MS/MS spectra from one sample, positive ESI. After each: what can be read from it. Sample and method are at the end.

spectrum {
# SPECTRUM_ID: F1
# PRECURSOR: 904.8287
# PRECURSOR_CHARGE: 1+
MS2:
- [577.5851, 5]
- [603.7266, 58]
- [605.5834, 100] C40H77O3+
- [607.5783, 4]
- [631.6343, 5] C43H83O2+
- [887.8830, 14]
}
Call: Tentative composition C57H110NO6+. Elutes at 1731 s.

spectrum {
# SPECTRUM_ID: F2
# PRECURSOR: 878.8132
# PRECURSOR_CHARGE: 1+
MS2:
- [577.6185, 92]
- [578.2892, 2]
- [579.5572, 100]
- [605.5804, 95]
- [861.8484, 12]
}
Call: Tentative composition C55H108NO6+. A better scan would help confirm this. Elutes at 1733 s.

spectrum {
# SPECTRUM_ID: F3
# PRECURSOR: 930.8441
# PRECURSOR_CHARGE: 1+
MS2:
- [575.5577, 4]
- [577.5529, 4]
- [601.5781, 77] C40H75NO2+•
- [603.5544, 37] C36H75O6+
- [605.5670, 12]
- [629.6411, 34]
- [631.6343, 100] C43H83O2+
- [633.5901, 67]
- [657.6252, 11]
- [895.8604, 9]
- [913.8580, 72]
}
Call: Tentative composition C59H112NO6+. Estimated probability 0.79. Elutes at 1734 s.

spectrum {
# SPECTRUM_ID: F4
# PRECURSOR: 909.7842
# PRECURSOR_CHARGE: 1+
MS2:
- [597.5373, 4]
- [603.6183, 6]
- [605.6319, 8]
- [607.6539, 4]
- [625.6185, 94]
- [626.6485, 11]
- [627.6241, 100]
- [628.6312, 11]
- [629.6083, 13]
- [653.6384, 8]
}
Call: Composition C57H106NaO6+; not identified further. A better scan would help confirm this. Elutes at 1734 s.

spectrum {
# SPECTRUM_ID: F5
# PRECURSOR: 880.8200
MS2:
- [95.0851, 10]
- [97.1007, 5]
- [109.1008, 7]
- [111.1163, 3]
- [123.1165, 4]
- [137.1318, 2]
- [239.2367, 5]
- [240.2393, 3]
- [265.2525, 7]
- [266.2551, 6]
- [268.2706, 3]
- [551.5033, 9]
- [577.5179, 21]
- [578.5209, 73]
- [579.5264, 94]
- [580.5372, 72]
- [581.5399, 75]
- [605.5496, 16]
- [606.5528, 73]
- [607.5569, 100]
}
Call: Composition C55H108NO6+; not identified further. What was isolated is the M+2 isotope of that ion. Elutes at 1735 s.

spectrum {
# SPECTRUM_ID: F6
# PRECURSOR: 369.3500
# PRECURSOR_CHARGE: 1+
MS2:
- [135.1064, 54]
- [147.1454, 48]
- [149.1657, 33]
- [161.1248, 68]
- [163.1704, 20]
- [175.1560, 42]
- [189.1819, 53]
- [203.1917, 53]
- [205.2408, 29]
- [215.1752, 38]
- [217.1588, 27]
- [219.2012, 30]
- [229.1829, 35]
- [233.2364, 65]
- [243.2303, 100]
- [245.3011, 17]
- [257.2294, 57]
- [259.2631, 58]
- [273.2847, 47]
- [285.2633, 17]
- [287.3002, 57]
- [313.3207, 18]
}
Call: Tentative composition C27H45+. A better scan would help confirm this. Some main peaks are unassigned, so the spectrum may be mixed. Elutes at 1738 s.

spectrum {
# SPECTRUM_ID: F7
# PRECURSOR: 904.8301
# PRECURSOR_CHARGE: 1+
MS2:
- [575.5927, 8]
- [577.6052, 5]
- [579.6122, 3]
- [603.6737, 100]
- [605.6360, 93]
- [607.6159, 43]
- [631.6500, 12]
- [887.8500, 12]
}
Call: Tentative composition C57H110NO6+. A better scan would help confirm this. Elutes at 1740 s.

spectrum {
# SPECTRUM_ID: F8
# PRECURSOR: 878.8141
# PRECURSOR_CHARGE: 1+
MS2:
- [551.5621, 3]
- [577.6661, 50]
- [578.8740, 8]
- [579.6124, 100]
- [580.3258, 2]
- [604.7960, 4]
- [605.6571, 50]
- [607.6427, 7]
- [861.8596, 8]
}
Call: Composition C55H108NO6+; not identified further. A better scan would help confirm this. Elutes at 1744 s.

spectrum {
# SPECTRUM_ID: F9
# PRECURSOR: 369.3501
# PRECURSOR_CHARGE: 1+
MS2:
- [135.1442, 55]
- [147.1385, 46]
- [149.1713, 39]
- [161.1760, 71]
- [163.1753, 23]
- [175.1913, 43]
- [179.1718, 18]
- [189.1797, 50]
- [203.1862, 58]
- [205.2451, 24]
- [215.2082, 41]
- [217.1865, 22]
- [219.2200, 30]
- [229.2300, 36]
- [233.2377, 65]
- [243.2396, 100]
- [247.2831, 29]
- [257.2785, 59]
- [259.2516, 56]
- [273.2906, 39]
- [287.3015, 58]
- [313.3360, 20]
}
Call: Tentative composition C27H45+. A better scan would help confirm this. Some main peaks are unassigned, so the spectrum may be mixed. Elutes at 1749 s.

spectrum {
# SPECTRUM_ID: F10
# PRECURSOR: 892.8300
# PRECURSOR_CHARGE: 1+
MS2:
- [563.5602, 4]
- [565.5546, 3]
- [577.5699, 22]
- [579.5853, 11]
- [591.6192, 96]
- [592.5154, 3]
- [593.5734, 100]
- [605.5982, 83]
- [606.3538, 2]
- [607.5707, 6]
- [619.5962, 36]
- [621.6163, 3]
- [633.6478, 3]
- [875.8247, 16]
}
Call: Tentative composition C56H110NO6+. A better scan would help confirm this. Elutes at 1752 s.

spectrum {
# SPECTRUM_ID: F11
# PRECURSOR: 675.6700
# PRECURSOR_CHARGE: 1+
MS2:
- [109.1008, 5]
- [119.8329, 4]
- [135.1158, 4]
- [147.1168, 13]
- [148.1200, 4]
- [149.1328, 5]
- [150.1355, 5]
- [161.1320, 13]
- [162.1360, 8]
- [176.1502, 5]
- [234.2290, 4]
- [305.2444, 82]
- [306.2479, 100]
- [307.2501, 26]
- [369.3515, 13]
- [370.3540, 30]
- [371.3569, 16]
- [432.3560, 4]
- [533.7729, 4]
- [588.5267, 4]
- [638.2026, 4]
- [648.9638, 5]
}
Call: Low-mass fragments fit 161.1320 C12H17+, 149.1328 C11H17+, 147.1168 C11H15+, 109.1008 C8H13+. Elutes at 1756 s.

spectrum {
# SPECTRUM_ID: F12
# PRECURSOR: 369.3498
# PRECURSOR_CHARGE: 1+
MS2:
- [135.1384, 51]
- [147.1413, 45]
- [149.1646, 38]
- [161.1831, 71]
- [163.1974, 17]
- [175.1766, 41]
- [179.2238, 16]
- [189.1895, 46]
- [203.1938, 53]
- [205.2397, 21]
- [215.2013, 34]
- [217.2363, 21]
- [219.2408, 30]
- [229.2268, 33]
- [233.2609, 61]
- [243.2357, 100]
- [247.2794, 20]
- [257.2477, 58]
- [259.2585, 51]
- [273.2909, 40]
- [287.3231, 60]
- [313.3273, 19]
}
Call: Tentative composition C27H45+. A better scan would help confirm this. Some main peaks are unassigned, so the spectrum may be mixed. Elutes at 1758 s.

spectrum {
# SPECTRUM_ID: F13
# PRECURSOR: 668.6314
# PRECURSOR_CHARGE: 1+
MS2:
- [283.2545, 21]
- [369.3370, 100] C26H43N+•
- [386.3357, 2]
- [590.8412, 3]
- [608.3066, 2]
- [610.4637, 4]
- [625.5600, 2]
- [650.6373, 13]
- [651.6642, 5]
- [659.7769, 2]
}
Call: Tentative composition C45H82NO2+. Estimated probability 0.71. Elutes at 1758 s.

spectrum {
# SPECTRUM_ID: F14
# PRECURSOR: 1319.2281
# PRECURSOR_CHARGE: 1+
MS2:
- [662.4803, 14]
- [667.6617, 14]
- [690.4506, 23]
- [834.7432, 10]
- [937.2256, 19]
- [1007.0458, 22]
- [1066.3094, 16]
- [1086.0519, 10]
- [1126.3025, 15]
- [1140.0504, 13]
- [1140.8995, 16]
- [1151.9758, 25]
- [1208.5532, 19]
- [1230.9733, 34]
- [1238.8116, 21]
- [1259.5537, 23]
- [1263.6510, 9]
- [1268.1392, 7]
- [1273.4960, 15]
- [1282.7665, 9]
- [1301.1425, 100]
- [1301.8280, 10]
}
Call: Tentative composition C90H160NO4+. This ion alone may not settle the call. Some main peaks are unassigned, so the spectrum may be mixed. Elutes at 1760 s.

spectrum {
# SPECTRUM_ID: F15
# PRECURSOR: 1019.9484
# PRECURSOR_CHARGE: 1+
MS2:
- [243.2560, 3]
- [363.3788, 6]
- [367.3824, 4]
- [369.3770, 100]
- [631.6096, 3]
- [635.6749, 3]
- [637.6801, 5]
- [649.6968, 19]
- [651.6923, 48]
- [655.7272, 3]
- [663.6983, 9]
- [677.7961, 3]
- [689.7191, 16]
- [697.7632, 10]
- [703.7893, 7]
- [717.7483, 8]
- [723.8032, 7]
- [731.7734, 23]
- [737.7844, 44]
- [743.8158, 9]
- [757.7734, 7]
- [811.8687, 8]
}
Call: Tentative composition C72H123O2+. A better scan would help confirm this. Some main peaks are unassigned, so the spectrum may be mixed. Elutes at 1760 s.

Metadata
MS platform: LTQ Velos ETD
Run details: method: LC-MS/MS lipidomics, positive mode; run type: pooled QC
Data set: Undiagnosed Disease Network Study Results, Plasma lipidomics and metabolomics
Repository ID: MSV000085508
